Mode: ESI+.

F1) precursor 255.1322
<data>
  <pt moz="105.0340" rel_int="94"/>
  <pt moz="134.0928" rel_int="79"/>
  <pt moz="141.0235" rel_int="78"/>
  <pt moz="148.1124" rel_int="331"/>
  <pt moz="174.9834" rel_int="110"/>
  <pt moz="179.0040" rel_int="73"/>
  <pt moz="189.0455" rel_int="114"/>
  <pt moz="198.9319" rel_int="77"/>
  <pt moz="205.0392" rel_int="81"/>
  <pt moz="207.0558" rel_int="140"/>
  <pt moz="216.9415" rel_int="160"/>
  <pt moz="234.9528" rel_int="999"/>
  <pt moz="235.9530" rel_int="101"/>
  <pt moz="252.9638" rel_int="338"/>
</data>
Tentative composition C12H19N2O4+. This scan alone may not settle the call. Much of the strong signal is not assigned to this ion. Observed at 0.8 min.

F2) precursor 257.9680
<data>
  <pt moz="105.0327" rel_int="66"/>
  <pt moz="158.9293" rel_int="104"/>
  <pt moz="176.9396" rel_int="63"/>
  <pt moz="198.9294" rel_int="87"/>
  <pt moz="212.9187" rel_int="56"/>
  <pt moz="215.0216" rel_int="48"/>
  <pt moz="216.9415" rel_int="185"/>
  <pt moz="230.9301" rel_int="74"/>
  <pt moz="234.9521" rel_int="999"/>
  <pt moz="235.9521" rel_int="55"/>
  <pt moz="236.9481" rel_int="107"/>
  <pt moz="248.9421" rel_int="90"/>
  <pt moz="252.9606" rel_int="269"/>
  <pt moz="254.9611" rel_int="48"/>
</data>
Likely inorganic or metal-containing ion. Observed at 0.1 min.

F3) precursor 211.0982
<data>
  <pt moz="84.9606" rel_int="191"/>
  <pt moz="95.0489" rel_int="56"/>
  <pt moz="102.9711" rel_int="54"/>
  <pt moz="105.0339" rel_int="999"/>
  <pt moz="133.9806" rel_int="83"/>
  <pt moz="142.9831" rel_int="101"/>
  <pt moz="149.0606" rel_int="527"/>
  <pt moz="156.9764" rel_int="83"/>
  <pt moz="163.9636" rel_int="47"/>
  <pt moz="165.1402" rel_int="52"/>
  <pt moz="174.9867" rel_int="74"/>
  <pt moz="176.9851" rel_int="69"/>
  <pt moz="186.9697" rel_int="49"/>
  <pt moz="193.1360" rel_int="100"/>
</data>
Tentatively 2-(2-Hydroxyethoxy)ethyl benzoate, O=C(OCCOCCO)c1ccccc1 (C11H14O4, [M+H]+). Likely class: Benzene and substituted derivatives. This scan alone may not settle the call. Observed at 1.7 min.
Structure candidates for C11H14O4 [M+H]+, most likely first: 2-(2-Hydroxyethoxy)ethyl benzoate, O=C(OCCOCCO)c1ccccc1, p=0.65; none of these, p=0.35
Assigned peaks: 149.0606 C9H9O2+ (loss of C2H6O2); 105.0339 C7H5O+; 95.0489 C6H7O+

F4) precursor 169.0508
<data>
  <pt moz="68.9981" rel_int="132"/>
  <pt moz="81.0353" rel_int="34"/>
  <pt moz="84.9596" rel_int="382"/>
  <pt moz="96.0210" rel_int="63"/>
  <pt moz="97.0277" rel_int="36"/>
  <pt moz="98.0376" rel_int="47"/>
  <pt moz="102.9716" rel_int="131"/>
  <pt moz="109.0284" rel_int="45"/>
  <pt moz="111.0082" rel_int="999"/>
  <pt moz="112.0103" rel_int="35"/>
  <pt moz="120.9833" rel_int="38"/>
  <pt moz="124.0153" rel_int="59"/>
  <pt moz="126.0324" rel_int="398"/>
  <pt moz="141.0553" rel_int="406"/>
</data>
Tentatively 2,6-Dimethoxyquinone, COC1=CC(=O)C=C(OC)C1=O (C8H8O4, [M+H]+). Likely class: Organooxygen compounds. Observed at 1.8 min.
Structure candidates for C8H8O4 [M+H]+, most likely first: 2,6-Dimethoxyquinone, COC1=CC(=O)C=C(OC)C1=O, p=0.59; 2,5-Dimethoxy-1,4-benzoquinone, COC1=CC(=O)C(OC)=CC1=O, p=0.14; 4,5-dimethoxycyclohexa-3,5-diene-1,2-dione, COC1=CC(=O)C(=O)C=C1OC, p=0.05; 3,5-dimethoxycyclohexa-3,5-diene-1,2-dione, COC1=CC(=O)C(=O)C(OC)=C1, p=0.04; none of these, p=0.18
Assigned peaks: 141.0553 C7H9O3+ (loss of CO); 111.0082 C5H3O3+ (loss of C3H6O); 109.0284 C6H5O2+ (loss of C2H4O2); 68.9981 C3HO2+

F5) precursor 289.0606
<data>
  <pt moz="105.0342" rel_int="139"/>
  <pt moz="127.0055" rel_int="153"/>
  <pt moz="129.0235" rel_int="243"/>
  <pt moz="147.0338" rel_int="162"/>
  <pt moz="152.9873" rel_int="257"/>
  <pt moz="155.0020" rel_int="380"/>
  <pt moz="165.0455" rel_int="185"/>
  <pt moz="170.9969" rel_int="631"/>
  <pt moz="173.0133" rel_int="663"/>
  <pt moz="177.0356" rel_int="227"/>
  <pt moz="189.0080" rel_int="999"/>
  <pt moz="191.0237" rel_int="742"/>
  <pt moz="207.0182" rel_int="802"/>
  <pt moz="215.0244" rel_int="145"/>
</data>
Likely metal adduct ion. Observed at 0.5 min.

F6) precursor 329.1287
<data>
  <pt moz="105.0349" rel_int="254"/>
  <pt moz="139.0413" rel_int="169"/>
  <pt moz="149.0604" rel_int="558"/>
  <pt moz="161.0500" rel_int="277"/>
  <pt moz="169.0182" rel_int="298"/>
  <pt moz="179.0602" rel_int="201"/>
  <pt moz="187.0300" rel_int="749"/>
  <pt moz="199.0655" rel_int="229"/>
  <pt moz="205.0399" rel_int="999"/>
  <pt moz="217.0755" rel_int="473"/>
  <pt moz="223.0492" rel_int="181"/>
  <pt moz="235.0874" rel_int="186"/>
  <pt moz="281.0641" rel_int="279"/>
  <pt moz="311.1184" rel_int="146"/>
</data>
Likely metal adduct ion. Observed at 1.0 min.

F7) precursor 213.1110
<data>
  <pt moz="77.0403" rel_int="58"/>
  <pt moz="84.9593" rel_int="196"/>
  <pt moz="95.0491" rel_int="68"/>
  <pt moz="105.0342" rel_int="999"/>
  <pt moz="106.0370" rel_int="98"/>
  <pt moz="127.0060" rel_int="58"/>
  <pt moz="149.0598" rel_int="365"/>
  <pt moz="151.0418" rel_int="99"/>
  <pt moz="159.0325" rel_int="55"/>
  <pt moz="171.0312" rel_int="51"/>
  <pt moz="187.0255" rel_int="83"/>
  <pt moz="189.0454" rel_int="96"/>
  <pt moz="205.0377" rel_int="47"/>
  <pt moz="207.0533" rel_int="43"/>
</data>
Formula candidates: C11H17O4+ (score 0.09, explains 38%). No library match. Observed at 0.8 min.

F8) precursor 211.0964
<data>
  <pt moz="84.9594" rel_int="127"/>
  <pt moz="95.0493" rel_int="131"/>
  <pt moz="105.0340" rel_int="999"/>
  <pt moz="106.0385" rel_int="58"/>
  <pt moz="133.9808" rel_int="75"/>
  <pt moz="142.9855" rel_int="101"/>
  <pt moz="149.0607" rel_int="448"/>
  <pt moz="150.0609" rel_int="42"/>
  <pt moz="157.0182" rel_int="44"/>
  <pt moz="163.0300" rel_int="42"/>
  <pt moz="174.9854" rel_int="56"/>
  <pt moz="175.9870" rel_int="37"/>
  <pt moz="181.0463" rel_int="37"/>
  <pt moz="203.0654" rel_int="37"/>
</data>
Tentatively 2-(2-Hydroxyethoxy)ethyl benzoate, O=C(OCCOCCO)c1ccccc1 (C11H14O4, [M+H]+). Likely class: Benzene and substituted derivatives. This scan alone may not settle the call. Observed at 1.1 min.
Structure candidates for C11H14O4 [M+H]+, most likely first: 2-(2-Hydroxyethoxy)ethyl benzoate, O=C(OCCOCCO)c1ccccc1, p=0.68; none of these, p=0.32
Assigned peaks: 149.0607 C9H9O2+ (loss of C2H6O2); 105.0340 C7H5O+; 95.0493 C6H7O+

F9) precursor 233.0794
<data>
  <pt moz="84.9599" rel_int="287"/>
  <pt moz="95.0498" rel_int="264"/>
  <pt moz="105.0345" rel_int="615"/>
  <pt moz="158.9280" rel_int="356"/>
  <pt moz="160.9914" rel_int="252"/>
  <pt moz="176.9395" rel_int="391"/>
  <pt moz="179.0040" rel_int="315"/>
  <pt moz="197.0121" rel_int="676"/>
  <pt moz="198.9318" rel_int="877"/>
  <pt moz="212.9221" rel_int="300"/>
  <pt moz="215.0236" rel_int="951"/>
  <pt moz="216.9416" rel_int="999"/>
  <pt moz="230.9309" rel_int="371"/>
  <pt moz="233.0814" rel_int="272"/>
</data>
Likely inorganic or metal-containing ion. This scan alone may not settle the call. Observed at 0.0 min.

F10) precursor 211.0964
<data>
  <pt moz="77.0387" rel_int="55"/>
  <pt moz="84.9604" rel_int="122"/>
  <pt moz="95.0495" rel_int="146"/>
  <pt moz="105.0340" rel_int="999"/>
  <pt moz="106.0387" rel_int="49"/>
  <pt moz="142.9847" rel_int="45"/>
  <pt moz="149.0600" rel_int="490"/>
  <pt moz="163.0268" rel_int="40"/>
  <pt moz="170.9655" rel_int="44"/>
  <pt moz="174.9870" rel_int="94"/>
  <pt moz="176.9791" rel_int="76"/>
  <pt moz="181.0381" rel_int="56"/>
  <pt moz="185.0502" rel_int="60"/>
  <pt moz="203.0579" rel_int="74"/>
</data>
Likely formula C11H14O4 ([M+H]+, ion C11H15O4+). This scan alone may not settle the call. Observed at 1.2 min.
Structure candidates for C11H14O4 [M+H]+, most likely first: 2-(2-Hydroxyethoxy)ethyl benzoate, O=C(OCCOCCO)c1ccccc1, p=0.27; 2-(1-hydroxyethoxy)ethyl benzoate, CC(O)OCCOC(=O)c1ccccc1, p=0.04; 2-(methoxymethoxy)ethyl benzoate, COCOCCOC(=O)c1ccccc1, p=0.03; none of these, p=0.66
Assigned peaks: 149.0600 C9H9O2+ (loss of C2H6O2); 105.0340 C7H5O+; 95.0495 C6H7O+; 77.0387 C6H5+

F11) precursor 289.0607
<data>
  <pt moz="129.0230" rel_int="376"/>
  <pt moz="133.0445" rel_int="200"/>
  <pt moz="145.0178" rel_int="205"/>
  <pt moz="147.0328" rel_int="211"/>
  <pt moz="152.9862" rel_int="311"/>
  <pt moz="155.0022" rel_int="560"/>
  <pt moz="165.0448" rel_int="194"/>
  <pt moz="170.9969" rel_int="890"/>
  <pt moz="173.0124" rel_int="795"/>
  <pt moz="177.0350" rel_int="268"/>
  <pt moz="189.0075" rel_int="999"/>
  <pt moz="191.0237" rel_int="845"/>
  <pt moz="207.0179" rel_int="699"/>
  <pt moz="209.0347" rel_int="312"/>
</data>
Likely metal adduct ion. Observed at 0.5 min.

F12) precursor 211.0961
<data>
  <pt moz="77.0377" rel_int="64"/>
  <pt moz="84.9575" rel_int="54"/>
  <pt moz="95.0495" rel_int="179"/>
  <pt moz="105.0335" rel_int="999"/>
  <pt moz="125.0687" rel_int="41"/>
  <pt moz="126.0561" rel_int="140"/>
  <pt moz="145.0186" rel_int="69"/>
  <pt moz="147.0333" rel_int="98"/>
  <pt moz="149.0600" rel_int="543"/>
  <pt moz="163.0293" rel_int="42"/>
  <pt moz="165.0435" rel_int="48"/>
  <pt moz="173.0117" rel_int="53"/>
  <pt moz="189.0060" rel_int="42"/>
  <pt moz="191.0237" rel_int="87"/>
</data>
Likely formula C11H14O4 ([M+H]+, ion C11H15O4+). This scan alone may not settle the call. Observed at 0.5 min.
Structure candidates for C11H14O4 [M+H]+, most likely first: 2-(2-Hydroxyethoxy)ethyl benzoate, O=C(OCCOCCO)c1ccccc1, p=0.24; 2-(1-hydroxyethoxy)ethyl benzoate, CC(O)OCCOC(=O)c1ccccc1, p=0.03; 2-(methoxymethoxy)ethyl benzoate, COCOCCOC(=O)c1ccccc1, p=0.03; none of these, p=0.70
Assigned peaks: 149.0600 C9H9O2+ (loss of C2H6O2); 105.0335 C7H5O+; 95.0495 C6H7O+; 77.0377 C6H5+

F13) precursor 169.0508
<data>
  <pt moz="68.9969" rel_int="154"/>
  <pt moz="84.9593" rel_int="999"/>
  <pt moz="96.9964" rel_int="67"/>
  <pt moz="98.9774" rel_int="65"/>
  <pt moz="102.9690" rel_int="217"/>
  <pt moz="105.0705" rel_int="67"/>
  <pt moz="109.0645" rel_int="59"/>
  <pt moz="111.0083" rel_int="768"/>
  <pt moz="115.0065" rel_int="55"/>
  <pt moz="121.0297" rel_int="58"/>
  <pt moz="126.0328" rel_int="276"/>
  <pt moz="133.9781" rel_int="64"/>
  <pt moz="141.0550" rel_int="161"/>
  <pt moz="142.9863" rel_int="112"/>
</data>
Composition C8H9O4+; not identified further. Likely class: Organooxygen compounds. Observed at 1.5 min.
Assigned peaks: 141.0550 C7H9O3+ (loss of CO); 121.0297 C7H5O2+ (loss of CH4O2); 111.0083 C5H3O3+ (loss of C3H6O); 68.9969 C3HO2+

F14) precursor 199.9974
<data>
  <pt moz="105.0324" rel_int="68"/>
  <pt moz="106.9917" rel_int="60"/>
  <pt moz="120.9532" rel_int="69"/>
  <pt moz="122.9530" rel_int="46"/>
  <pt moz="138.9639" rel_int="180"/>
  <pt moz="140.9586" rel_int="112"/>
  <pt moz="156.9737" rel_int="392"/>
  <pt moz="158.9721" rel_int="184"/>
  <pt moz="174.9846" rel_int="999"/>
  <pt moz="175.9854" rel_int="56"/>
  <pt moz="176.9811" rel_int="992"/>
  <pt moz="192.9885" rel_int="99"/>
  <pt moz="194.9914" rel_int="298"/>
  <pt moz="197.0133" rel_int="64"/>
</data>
Likely inorganic or metal-containing ion. Observed at 0.2 min.

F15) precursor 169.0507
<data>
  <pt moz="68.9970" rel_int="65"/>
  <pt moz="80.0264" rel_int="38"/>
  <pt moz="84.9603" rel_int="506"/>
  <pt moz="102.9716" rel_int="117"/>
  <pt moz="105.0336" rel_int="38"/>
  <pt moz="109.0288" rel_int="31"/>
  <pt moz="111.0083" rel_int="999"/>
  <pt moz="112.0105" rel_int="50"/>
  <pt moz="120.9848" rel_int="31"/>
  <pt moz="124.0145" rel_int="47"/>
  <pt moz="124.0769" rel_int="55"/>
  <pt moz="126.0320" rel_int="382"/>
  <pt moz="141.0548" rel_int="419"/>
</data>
Tentatively 2,6-Dimethoxyquinone, COC1=CC(=O)C=C(OC)C1=O (C8H8O4, [M+H]+). Likely class: Organooxygen compounds. Observed at 1.6 min.
Structure candidates for C8H8O4 [M+H]+, most likely first: 2,6-Dimethoxyquinone, COC1=CC(=O)C=C(OC)C1=O, p=0.59; 2,5-Dimethoxy-1,4-benzoquinone, COC1=CC(=O)C(OC)=CC1=O, p=0.14; 4,5-dimethoxycyclohexa-3,5-diene-1,2-dione, COC1=CC(=O)C(=O)C=C1OC, p=0.05; 3,5-dimethoxycyclohexa-3,5-diene-1,2-dione, COC1=CC(=O)C(=O)C(OC)=C1, p=0.04; none of these, p=0.18
Assigned peaks: 141.0548 C7H9O3+ (loss of CO); 111.0083 C5H3O3+ (loss of C3H6O); 68.9970 C3HO2+

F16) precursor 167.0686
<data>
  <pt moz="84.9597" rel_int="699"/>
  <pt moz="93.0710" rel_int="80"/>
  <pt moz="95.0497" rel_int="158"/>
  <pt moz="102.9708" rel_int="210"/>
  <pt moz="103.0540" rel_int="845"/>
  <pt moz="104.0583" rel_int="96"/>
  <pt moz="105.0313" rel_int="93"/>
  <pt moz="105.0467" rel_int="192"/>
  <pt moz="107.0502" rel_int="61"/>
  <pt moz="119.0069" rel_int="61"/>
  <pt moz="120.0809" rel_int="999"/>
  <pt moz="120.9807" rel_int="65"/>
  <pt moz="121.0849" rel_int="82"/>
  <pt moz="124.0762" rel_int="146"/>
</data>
Likely inorganic or metal-containing ion. This scan alone may not settle the call. Observed at 0.5 min.

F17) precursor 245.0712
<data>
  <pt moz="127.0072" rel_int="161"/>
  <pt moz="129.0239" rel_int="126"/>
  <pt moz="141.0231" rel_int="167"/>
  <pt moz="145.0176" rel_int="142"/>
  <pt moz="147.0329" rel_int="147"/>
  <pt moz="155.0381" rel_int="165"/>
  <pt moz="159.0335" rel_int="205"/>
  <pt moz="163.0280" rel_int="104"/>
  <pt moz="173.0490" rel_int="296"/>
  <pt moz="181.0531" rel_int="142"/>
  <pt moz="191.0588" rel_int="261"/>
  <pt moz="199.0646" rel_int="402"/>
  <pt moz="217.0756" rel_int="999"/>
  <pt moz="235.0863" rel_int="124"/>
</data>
Likely metal adduct ion. This scan alone may not settle the call. Observed at 0.9 min.

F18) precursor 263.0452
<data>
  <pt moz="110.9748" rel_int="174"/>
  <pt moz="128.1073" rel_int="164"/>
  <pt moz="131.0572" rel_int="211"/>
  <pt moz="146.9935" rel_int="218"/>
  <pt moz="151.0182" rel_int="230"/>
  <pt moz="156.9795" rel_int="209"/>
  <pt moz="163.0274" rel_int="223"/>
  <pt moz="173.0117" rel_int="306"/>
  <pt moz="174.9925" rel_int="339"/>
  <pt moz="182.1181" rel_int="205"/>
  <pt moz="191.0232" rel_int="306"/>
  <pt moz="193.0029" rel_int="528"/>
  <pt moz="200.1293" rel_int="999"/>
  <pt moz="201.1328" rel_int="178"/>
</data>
Probably not a sample metabolite as such: calcium adduct ion, CaC11H13NO4+. Observed at 0.4 min.

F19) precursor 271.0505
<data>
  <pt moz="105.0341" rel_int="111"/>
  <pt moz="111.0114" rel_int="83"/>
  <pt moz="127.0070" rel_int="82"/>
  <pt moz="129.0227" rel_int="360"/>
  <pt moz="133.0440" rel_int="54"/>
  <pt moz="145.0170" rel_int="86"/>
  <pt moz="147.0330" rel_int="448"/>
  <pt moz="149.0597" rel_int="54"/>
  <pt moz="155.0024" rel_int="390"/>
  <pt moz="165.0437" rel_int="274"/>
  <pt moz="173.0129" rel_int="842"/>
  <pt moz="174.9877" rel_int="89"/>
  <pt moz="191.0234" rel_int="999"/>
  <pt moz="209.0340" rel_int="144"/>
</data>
Likely metal adduct ion. Observed at 0.4 min.

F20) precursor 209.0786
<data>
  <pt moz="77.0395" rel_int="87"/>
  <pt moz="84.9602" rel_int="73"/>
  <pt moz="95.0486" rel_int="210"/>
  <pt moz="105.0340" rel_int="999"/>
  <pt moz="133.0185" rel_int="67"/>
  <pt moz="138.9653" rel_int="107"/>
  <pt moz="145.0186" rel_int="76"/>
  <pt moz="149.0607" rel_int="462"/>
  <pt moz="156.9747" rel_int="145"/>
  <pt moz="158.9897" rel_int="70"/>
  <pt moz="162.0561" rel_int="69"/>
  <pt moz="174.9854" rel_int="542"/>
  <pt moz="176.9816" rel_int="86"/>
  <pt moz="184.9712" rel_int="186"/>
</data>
Tentative composition C11H13O4+. This scan alone may not settle the call. Observed at 0.7 min.
Assigned peaks: 149.0607 C9H9O2+ (loss of C2H4O2); 105.0340 C7H5O+; 95.0486 C6H7O+; 77.0395 C6H5+

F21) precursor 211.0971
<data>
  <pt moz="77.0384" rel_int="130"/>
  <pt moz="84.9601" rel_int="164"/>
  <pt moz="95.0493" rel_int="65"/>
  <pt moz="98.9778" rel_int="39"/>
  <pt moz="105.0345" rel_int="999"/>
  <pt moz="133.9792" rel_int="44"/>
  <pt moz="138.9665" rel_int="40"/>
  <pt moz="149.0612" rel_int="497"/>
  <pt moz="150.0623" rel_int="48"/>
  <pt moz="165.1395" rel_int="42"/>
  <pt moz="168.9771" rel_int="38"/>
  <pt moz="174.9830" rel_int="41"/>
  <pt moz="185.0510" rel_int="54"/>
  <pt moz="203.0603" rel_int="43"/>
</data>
Likely formula C11H14O4 ([M+H]+, ion C11H15O4+). This scan alone may not settle the call. Observed at 1.2 min.
Structure candidates for C11H14O4 [M+H]+, most likely first: 2-(2-Hydroxyethoxy)ethyl benzoate, O=C(OCCOCCO)c1ccccc1, p=0.27; 2-(1-hydroxyethoxy)ethyl benzoate, CC(O)OCCOC(=O)c1ccccc1, p=0.04; 2-(methoxymethoxy)ethyl benzoate, COCOCCOC(=O)c1ccccc1, p=0.03; none of these, p=0.66
Assigned peaks: 149.0612 C9H9O2+ (loss of C2H6O2); 105.0345 C7H5O+; 95.0493 C6H7O+; 77.0384 C6H5+

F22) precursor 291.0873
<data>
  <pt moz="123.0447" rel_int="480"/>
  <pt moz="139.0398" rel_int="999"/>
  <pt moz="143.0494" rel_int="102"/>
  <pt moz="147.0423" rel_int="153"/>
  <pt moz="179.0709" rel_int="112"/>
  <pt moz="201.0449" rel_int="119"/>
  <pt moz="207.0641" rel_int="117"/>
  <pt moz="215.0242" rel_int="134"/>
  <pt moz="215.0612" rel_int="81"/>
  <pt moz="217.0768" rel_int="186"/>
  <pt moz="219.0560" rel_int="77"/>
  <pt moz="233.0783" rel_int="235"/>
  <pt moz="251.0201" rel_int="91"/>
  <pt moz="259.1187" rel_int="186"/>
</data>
Likely formula C15H14O6 ([M+H]+, ion C15H15O6+). Likely class: Flavonoids. Observed at 1.3 min.
Structure candidates for C15H14O6 [M+H]+, most likely first: epicatechin, Oc1cc(O)c2c(c1)OC(c1ccc(O)c(O)c1)C(O)C2, p=0.26; 2-(2,3-dihydroxyphenyl)-3,4-dihydro-2H-chromene-3,5,7-triol, Oc1cc(O)c2c(c1)OC(c1cccc(O)c1O)C(O)C2, p=0.04; none of these, p=0.70
Assigned peaks: 207.0641 C11H11O4+ (loss of C4H4O2); 179.0709 C10H11O3+; 143.0494 C10H7O+; 139.0398 C7H7O3+; 123.0447 C7H7O2+

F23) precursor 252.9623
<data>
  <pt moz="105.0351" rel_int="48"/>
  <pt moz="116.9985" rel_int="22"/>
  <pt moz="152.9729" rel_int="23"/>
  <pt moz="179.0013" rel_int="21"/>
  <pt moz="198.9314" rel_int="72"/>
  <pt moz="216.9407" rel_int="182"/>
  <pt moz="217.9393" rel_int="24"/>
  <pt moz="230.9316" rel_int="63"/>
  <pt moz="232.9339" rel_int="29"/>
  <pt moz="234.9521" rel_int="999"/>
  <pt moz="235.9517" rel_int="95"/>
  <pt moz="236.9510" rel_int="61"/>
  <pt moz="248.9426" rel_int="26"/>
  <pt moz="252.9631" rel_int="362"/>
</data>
Likely inorganic or metal-containing ion. Observed at 0.1 min.

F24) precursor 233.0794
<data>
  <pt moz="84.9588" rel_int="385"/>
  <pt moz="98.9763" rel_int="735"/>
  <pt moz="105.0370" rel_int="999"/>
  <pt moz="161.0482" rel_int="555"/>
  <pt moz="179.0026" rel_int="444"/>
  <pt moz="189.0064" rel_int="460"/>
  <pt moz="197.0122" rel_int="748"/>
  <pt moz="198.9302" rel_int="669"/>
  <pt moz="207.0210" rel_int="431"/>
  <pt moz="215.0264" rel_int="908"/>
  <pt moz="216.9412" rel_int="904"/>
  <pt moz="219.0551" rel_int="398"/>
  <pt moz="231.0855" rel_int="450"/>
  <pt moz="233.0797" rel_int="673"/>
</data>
Tentative composition C11H14NaO4+. This ion alone may not settle the call. Much of the strong signal is not assigned to this ion. Observed at 0.6 min.

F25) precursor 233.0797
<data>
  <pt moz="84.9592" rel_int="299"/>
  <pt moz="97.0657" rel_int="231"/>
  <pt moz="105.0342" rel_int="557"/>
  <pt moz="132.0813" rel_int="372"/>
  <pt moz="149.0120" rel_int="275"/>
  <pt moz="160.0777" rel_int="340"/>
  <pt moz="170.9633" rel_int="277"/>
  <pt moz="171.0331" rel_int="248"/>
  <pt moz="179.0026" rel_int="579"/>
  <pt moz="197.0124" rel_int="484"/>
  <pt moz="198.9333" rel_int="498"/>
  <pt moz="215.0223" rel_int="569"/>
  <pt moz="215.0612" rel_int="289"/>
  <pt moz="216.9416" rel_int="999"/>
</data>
Composition C11H14NaO4+; not identified further. This ion alone may not settle the call. Much of the strong signal is not assigned to this ion. Observed at 1.1 min.

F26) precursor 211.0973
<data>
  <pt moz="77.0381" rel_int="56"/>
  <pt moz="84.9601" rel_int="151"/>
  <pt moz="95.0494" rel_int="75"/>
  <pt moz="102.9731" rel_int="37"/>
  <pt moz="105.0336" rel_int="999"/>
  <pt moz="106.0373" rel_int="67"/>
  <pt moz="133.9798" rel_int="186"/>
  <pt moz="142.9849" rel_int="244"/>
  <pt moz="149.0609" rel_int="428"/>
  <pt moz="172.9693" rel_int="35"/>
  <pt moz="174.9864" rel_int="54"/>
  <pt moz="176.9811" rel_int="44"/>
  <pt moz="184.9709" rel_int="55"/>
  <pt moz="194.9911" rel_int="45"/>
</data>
Likely 2-(2-Hydroxyethoxy)ethyl benzoate, O=C(OCCOCCO)c1ccccc1 (C11H14O4, [M+H]+). Likely class: Benzene and substituted derivatives. Observed at 0.1 min.
Structure candidates for C11H14O4 [M+H]+, most likely first: 2-(2-Hydroxyethoxy)ethyl benzoate, O=C(OCCOCCO)c1ccccc1, p=0.72; none of these, p=0.28
Assigned peaks: 149.0609 C9H9O2+ (*CCOC(=O)c1ccccc1); 105.0336 C7H5O+ benzoyl; 95.0494 C6H7O+; 77.0381 C6H5+ phenyl

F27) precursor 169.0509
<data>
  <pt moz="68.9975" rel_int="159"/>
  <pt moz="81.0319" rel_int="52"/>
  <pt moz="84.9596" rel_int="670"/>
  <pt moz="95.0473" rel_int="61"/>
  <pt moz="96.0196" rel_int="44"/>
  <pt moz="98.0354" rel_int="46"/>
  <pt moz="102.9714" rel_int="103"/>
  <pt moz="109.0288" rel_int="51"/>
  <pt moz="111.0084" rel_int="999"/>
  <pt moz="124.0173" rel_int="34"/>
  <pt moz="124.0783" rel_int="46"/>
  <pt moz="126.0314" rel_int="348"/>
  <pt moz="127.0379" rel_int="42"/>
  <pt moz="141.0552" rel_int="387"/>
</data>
Tentatively 2,6-Dimethoxyquinone, COC1=CC(=O)C=C(OC)C1=O (C8H8O4, [M+H]+). Likely class: Organooxygen compounds. Observed at 1.6 min.
Structure candidates for C8H8O4 [M+H]+, most likely first: 2,6-Dimethoxyquinone, COC1=CC(=O)C=C(OC)C1=O, p=0.59; 2,5-Dimethoxy-1,4-benzoquinone, COC1=CC(=O)C(OC)=CC1=O, p=0.14; 4,5-dimethoxycyclohexa-3,5-diene-1,2-dione, COC1=CC(=O)C(=O)C=C1OC, p=0.05; 3,5-dimethoxycyclohexa-3,5-diene-1,2-dione, COC1=CC(=O)C(=O)C(OC)=C1, p=0.04; none of these, p=0.18
Assigned peaks: 141.0552 C7H9O3+ (loss of CO); 127.0379 C6H7O3+ (loss of C2H2O); 111.0084 C5H3O3+ (loss of C3H6O); 109.0288 C6H5O2+ (loss of C2H4O2); 81.0319 C5H5O+ (loss of C3H4O3); 68.9975 C3HO2+

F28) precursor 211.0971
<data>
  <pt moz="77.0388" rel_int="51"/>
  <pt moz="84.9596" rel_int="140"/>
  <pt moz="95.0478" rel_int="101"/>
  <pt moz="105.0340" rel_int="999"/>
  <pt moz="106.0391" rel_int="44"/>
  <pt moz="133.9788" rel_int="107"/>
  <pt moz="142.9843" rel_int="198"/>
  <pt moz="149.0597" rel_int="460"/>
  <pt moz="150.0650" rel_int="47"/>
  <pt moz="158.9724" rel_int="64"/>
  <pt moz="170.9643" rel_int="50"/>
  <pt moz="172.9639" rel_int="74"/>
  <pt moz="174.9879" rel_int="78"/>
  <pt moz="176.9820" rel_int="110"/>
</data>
Likely 2-(2-Hydroxyethoxy)ethyl benzoate, O=C(OCCOCCO)c1ccccc1 (C11H14O4, [M+H]+). Likely class: Benzene and substituted derivatives. Observed at 0.1 min.
Structure candidates for C11H14O4 [M+H]+, most likely first: 2-(2-Hydroxyethoxy)ethyl benzoate, O=C(OCCOCCO)c1ccccc1, p=0.72; none of these, p=0.28
Assigned peaks: 149.0597 C9H9O2+ (*CCOC(=O)c1ccccc1); 105.0340 C7H5O+ benzoyl; 95.0478 C6H7O+; 77.0388 C6H5+ phenyl

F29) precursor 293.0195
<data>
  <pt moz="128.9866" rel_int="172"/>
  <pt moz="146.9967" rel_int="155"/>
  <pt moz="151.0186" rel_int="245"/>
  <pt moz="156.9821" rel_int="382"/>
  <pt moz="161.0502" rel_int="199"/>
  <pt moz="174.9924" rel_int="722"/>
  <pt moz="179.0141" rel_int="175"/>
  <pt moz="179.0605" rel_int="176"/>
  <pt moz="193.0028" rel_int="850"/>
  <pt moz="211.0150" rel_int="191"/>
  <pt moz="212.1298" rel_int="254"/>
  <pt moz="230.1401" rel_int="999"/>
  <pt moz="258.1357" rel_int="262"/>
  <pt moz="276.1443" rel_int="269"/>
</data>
Formula: undetermined. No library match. Observed at 0.4 min.

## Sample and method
Species: Homo sapiens
Acquired on: impact
Material: feces
Extract: methanol-water (1:1)
Method: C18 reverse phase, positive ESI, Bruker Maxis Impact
Clinical group: healthy
Study: SEED Grants - - Fecal
